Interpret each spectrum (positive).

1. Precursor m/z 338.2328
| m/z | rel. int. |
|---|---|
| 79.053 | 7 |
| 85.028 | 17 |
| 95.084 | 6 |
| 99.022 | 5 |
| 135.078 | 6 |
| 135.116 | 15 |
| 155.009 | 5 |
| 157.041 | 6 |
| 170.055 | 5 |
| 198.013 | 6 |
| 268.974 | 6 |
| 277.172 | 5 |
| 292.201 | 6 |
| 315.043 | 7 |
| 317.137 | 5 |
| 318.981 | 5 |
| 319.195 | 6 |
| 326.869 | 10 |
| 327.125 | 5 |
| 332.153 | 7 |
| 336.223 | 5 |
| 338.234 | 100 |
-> Ion formula probably C19H32NO4+. Retention time: 269 s.

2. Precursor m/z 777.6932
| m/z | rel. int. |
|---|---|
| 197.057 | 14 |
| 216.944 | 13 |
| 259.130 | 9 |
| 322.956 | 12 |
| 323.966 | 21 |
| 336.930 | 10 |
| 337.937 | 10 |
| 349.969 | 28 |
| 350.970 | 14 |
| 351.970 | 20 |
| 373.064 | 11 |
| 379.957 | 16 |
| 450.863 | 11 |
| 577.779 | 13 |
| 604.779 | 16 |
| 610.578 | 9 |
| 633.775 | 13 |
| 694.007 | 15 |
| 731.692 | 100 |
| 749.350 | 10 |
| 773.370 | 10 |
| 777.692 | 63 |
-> Ion formula probably C47H94NaO6+. This scan alone may not settle the call. Some main peaks are unassigned, so the spectrum may be mixed. Retention time: 280 s.

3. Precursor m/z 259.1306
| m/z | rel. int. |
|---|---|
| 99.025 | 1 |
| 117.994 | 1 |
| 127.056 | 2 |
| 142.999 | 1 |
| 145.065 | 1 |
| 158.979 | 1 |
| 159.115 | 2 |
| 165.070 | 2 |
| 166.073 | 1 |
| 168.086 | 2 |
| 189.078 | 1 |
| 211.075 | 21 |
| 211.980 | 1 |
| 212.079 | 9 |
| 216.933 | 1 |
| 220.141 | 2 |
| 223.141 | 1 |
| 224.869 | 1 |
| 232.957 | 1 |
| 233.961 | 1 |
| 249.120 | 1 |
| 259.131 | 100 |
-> Ion formula probably C14H20NaO3+. Another ion of the same compound would help confirm this. Retention time: 277 s.

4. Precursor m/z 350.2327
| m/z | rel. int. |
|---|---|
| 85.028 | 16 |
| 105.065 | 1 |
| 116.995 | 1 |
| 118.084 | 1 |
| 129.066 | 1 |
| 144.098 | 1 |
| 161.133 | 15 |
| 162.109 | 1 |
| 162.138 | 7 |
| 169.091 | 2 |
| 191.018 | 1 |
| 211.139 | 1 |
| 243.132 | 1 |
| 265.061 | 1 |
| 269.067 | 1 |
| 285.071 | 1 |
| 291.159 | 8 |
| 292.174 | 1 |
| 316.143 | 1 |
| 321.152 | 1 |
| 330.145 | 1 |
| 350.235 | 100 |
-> Losses from the precursor: C3H9N to 291.159. Small ions: 129.066 C5H9N2O2+, 85.028 C4H5O2+. Retention time: 273 s.

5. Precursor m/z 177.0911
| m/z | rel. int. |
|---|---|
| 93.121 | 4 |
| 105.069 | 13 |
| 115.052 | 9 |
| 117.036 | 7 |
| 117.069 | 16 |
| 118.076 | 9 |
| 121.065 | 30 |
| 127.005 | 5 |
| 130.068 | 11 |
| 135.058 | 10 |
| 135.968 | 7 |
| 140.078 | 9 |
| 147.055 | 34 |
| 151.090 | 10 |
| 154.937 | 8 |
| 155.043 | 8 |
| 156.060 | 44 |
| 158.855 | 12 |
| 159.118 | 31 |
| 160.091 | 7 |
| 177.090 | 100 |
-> Ion C11H13O2+, likely [M+H]+ of C11H12O2; structure open. Retention time: 279 s.

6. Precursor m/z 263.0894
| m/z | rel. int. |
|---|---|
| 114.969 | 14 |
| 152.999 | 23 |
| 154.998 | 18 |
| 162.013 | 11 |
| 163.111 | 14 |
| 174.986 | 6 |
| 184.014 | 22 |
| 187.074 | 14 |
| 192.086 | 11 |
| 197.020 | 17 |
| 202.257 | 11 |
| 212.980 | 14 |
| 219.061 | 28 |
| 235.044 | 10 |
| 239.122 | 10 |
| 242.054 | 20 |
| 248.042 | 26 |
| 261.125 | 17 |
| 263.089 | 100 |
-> Ion formula probably C12H16NaO5+. Another ion of the same compound would help confirm this. Retention time: 273 s.

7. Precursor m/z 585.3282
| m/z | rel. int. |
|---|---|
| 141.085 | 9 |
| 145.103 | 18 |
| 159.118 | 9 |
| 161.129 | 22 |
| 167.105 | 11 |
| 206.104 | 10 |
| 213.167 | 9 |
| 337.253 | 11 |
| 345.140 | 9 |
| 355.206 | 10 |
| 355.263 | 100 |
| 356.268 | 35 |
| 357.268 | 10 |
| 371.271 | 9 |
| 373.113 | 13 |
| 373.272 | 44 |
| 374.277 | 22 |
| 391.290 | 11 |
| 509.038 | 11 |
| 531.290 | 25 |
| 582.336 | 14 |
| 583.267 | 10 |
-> Ion formula C30H49O11+; adduct and structure open. Retention time: 273 s.

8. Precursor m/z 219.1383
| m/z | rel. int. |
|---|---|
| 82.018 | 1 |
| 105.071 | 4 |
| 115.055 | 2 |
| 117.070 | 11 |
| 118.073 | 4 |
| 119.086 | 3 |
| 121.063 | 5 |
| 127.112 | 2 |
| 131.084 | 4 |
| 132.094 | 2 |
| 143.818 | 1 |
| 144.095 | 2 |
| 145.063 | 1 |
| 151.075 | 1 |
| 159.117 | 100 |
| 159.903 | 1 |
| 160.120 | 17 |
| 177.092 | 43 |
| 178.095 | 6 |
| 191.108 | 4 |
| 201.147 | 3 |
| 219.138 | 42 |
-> Losses from the precursor: C3H6 to 177.092, C2H4O2 to 159.117. Small ions: 159.117 C12H15+, 117.070 C9H9+. Retention time: 277 s.

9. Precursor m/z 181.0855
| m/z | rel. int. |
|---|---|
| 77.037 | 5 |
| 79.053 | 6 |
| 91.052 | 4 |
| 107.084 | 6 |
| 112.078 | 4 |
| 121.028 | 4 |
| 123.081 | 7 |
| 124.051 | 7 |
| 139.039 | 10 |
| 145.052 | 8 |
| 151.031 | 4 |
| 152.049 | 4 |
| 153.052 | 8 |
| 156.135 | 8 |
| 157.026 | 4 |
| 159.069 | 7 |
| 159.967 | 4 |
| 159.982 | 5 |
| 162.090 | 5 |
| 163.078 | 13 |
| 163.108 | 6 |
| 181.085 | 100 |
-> Ion formula probably C10H13O3+. Retention time: 272 s.

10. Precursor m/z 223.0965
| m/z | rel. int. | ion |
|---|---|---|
| 85.028 | 6 | C4H5O2+ |
| 115.037 | 5 |  |
| 120.993 | 6 |  |
| 121.063 | 6 |  |
| 122.103 | 6 |  |
| 123.081 | 8 | C8H11O+ |
| 138.865 | 4 |  |
| 150.041 | 7 |  |
| 161.022 | 4 | C9H5O3+ |
| 161.130 | 6 |  |
| 163.071 | 13 |  |
| 168.984 | 4 |  |
| 172.995 | 5 |  |
| 180.981 | 4 |  |
| 181.086 | 100 | C10H13O3+ |
| 182.090 | 9 |  |
| 183.014 | 4 |  |
| 196.101 | 4 |  |
| 197.124 | 5 |  |
| 205.139 | 5 |  |
| 205.160 | 6 |  |
| 209.012 | 7 |  |
-> Ion formula C12H15O4+; adduct and structure open. Retention time: 271 s.
Possible structures for C12H16O5 [M+H-H2O]+ (probability): CMPF, CCCc1oc(CCC(=O)O)c(C(=O)O)c1C 0.30; none of these 0.70

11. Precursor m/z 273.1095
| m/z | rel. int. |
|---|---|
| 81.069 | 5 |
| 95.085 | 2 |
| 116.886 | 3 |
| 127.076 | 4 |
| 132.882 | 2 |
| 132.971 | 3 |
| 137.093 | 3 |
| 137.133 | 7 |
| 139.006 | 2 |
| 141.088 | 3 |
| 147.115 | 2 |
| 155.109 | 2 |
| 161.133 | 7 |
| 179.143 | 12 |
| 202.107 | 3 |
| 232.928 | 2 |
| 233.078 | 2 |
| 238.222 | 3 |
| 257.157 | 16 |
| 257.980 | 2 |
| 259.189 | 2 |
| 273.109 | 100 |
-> Small ions: 137.133 C10H17+, 127.076 C7H11O2+, 95.085 C7H11+, 81.069 C6H9+. Retention time: 283 s.

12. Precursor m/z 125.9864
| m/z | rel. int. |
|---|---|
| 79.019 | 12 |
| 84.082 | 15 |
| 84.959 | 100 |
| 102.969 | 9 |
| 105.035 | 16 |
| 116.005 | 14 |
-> Likely calcium adduct ion: CaC3H4NO2+. Retention time: 270 s.

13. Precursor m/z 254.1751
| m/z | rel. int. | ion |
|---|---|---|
| 115.053 | 1 |  |
| 117.069 | 6 | C9H9+ |
| 121.064 | 6 |  |
| 131.086 | 3 |  |
| 159.117 | 56 | C12H15+ |
| 160.118 | 3 |  |
| 177.092 | 29 |  |
| 178.096 | 4 |  |
| 183.068 | 1 |  |
| 191.107 | 4 |  |
| 219.138 | 100 | C14H19O2+ |
| 220.141 | 15 |  |
| 221.136 | 1 |  |
| 236.166 | 2 |  |
| 237.164 | 1 |  |
| 238.111 | 1 |  |
| 247.115 | 2 |  |
| 254.177 | 11 | C14H24NO3+ (precursor) |
-> Ion formula probably C14H24NO3+. This scan alone may not settle the call. Retention time: 279 s.

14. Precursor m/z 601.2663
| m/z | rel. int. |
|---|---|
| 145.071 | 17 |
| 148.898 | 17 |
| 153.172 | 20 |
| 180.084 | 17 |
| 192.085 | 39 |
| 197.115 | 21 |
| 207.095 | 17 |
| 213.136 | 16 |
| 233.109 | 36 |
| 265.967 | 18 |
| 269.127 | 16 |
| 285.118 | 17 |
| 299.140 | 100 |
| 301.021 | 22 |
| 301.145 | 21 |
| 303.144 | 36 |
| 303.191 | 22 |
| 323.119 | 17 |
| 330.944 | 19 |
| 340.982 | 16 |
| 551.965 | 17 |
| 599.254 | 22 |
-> Ion formula probably C33H37N4O7+. This scan alone may not settle the call. Retention time: 269 s.

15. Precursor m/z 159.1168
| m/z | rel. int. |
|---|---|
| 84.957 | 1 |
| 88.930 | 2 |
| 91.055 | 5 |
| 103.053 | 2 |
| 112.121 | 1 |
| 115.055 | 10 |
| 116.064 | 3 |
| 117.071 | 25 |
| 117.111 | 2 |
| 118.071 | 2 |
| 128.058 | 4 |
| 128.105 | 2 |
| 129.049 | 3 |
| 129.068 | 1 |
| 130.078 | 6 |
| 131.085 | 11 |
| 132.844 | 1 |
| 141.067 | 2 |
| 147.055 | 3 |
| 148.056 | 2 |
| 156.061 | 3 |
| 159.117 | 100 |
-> Ion formula probably C12H15+. Retention time: 279 s.

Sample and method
Sample origin: Homo sapiens
Mass spectrometer: maXis 4G
Preparation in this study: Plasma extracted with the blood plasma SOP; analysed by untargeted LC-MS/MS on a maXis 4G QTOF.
Clinical group: liver cirrhosis
Material: blood plasma
Title: Nobel twin study blood plasma
Tags: blood, serum, twins, NAFLD, Cirrhosis
Accession: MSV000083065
